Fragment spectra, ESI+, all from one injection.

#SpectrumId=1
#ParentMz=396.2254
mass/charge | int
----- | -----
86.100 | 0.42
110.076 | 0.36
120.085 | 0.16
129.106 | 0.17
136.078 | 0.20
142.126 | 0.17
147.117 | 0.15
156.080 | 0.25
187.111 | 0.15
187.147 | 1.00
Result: Not annotated. Retention 2.9 min.

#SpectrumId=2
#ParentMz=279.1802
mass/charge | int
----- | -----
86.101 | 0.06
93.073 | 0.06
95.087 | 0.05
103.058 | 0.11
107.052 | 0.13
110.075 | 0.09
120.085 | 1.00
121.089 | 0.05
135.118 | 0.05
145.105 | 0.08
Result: No annotation. Retention 3.9 min.

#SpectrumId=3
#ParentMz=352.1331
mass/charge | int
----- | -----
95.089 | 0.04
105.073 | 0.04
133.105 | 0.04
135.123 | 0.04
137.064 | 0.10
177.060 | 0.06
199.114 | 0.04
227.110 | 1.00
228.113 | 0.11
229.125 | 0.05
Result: Tentative formulas, best first: C16H22N3O4S+ (score 0.17, explains 74%). Retention 4.1 min.

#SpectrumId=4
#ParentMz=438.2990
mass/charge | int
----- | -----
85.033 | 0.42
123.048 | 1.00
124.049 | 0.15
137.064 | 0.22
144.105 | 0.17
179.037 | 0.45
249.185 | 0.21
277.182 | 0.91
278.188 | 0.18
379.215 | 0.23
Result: Unassigned. Retention 4.7 min.

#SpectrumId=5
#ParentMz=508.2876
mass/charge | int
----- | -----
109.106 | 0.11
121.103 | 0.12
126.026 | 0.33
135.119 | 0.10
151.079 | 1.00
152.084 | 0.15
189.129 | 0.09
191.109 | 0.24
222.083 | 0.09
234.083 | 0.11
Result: No annotation. Retention 5.9 min.

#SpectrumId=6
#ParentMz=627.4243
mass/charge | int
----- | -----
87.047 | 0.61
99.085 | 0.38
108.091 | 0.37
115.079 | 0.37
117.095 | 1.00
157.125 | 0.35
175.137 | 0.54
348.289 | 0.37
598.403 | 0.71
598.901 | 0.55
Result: No confident match or formula. Retention 7.8 min.

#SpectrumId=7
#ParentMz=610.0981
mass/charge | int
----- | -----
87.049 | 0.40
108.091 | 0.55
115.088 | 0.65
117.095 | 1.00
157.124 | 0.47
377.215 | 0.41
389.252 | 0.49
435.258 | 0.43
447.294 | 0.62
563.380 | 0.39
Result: Unknown. Retention 9.5 min.

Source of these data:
Species: Mus musculus
Mass spectrometer: impact
Preparation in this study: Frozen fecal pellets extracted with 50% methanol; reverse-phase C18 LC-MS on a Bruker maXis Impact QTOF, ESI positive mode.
Run details: treatment: uninfected control; health: healthy; extract: 50% methanol; time: day 90 post-infection; infection phase: post; latitude and longitude as deposited: 32.84 N, 117.26 W; material: feces; method: LC-MS C18 positive ESI, maXis Impact
Tags: Chagas, fecal, Trypanosoma cruzi
